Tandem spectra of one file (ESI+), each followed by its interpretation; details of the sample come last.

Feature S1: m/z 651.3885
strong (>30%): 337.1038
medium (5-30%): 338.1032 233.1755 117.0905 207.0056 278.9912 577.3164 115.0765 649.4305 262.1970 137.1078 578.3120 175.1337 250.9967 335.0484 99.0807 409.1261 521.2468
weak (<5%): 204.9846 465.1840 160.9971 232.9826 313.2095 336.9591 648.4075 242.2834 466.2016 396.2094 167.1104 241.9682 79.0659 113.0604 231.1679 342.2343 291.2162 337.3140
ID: Tentative composition C39H55O8+. A better scan would help confirm this. It comes off at 7.9 min.

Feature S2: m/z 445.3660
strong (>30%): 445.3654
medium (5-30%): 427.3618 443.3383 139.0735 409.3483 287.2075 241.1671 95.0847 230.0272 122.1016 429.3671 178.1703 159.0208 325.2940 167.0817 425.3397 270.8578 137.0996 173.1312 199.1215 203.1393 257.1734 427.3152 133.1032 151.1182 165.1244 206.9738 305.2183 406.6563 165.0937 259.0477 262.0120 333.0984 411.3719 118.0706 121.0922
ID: Ion formula C29H49O3+; adduct and structure open. A better scan would help confirm this. It comes off at 7.9 min.

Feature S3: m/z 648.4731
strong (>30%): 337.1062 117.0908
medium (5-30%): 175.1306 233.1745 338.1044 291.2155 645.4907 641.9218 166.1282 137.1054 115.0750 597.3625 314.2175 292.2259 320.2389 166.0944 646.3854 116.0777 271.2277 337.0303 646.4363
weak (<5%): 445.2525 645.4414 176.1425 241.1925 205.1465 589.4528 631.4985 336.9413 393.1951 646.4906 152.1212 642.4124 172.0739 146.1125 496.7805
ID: Low-mass fragments fit 117.0908 C6H13O2+, 115.0750 C6H11O2+. Formula: undetermined. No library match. It comes off at 7.8 min.

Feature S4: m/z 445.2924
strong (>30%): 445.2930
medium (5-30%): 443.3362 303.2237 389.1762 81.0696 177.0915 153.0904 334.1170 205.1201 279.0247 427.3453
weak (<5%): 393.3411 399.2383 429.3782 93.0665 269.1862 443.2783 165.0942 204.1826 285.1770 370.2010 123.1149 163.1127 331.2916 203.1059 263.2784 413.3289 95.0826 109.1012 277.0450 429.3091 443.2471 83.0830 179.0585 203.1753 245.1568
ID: Tentative composition C25H42NaO5+. Another ion of the same compound would help confirm this. It comes off at 7.8 min.

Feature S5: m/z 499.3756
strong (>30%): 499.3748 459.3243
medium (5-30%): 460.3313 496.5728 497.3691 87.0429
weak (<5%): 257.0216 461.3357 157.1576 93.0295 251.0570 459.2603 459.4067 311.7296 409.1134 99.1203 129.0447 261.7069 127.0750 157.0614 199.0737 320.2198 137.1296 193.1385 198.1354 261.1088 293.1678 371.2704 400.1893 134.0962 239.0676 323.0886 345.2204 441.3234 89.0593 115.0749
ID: Tentative composition C30H52NaO4+. A better scan would help confirm this. It comes off at 8.0 min.

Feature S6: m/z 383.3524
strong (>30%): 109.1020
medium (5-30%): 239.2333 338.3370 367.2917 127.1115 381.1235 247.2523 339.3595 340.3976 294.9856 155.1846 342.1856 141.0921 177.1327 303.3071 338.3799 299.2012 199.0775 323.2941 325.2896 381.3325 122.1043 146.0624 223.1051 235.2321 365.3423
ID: Ion formula C24H47O3+; adduct and structure open. A better scan would help confirm this. It comes off at 7.8 min.

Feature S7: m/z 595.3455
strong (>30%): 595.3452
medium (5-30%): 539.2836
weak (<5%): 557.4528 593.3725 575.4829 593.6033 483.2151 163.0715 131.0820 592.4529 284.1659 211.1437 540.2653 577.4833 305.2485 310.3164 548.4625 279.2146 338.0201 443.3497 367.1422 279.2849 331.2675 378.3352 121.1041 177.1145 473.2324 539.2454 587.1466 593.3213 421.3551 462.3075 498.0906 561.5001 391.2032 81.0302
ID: Tentative composition C30H52NaO10+. Another ion of the same compound would help confirm this. It comes off at 7.9 min.

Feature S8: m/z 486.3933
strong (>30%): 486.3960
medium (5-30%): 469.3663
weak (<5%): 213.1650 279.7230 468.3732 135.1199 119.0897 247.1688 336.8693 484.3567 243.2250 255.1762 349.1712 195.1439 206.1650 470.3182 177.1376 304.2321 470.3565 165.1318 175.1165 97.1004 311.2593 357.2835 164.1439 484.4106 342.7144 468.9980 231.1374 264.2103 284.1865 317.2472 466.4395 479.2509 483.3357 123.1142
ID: Mass differences fit NH3 to 469.3663. Low-mass fragments fit 97.1004 C7H13+. Formula: undetermined. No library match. It comes off at 7.9 min.

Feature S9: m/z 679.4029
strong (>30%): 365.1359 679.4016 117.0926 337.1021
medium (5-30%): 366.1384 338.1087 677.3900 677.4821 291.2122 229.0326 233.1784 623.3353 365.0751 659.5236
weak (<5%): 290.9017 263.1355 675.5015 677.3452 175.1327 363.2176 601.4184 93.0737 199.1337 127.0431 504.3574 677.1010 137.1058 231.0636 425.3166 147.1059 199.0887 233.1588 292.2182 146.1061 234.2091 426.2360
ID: Tentative composition C37H59O11+. A better scan would help confirm this. It comes off at 8.0 min.

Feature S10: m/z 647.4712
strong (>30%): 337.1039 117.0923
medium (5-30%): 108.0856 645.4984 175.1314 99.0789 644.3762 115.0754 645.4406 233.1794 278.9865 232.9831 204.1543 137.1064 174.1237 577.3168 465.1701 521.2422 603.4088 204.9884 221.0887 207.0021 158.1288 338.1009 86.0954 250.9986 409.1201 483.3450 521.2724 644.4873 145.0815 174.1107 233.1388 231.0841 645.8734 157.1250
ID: Low-mass fragments fit 137.1064 C8H13N2+, 115.0754 C6H11O2+. Formula: undetermined. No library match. It comes off at 7.9 min.

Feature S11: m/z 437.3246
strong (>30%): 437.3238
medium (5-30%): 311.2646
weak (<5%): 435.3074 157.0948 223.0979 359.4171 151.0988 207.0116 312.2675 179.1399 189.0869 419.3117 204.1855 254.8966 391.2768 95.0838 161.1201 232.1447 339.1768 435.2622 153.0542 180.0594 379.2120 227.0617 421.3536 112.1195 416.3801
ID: Tentative composition C26H45O5+. A better scan would help confirm this. It comes off at 7.7 min.

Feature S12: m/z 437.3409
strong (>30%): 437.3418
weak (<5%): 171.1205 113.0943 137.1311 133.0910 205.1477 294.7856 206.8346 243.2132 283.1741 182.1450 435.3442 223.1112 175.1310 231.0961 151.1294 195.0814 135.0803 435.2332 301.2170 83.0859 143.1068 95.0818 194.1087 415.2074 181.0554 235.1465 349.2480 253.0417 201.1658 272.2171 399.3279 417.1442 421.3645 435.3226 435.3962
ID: Tentative composition C30H45O2+. A better scan would help confirm this. It comes off at 8.0 min.

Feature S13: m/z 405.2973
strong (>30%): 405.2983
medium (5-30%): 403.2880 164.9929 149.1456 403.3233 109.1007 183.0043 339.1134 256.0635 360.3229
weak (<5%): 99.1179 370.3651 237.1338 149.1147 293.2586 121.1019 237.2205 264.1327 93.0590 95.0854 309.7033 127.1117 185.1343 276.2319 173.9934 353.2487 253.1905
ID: Low-mass fragments fit 127.1117 C8H15O+, 109.1007 C8H13+, 95.0854 C7H11+. Formula: undetermined. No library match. It comes off at 7.7 min.

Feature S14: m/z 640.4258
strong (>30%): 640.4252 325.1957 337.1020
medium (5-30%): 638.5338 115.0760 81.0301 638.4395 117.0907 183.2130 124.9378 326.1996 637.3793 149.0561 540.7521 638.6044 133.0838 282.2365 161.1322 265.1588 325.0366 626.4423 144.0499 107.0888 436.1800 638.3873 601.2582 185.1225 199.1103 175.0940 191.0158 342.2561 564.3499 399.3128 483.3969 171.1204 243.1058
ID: Low-mass fragments fit 161.1322 C12H17+, 117.0907 C6H13O2+. Formula: undetermined. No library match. It comes off at 7.8 min.

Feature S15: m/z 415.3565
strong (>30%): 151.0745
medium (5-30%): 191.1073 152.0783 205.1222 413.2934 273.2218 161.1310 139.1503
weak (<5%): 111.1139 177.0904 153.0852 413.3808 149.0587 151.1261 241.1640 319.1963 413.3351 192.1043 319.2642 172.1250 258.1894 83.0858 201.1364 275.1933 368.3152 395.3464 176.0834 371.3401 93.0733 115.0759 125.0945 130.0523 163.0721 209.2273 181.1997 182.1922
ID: Tentative composition C28H47O2+. A better scan would help confirm this. (p = 0.81). It comes off at 7.8 min.
Candidates for C28H46O2 [M+H]+, with the chance of each: CC(C)=CCCC(C)CCCC(C)CCCC1(C)CCc2cc(O)c(C)c(C)c2O1 0.05 | CC(C)=CCCC(C)CCCC(C)CCCC1(C)CCc2c(C)c(O)cc(C)c2O1 0.03 | CC(=CCCC1(C)CCc2cc(O)c(C)c(C)c2O1)CCCC(C)CCCC(C)C 0.03 | CC(=CCCC(C)CCCC1(C)CCc2c(C)c(O)cc(C)c2O1)CCCC(C)C 0.03 | CC(=CCCC(C)CCCC1(C)CCc2cc(O)c(C)c(C)c2O1)CCCC(C)C 0.03 | other 0.83
Assigned peaks: 151.0745 C9H11O2+ | 205.1222 C13H17O2+ | 273.2218 C19H29O+

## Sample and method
Organism or sample type: Homo sapiens
MS platform: maXis
Material: feces
Title: Danone fermentation study
Keywords: fecal, fermentation, fermented foods
MassIVE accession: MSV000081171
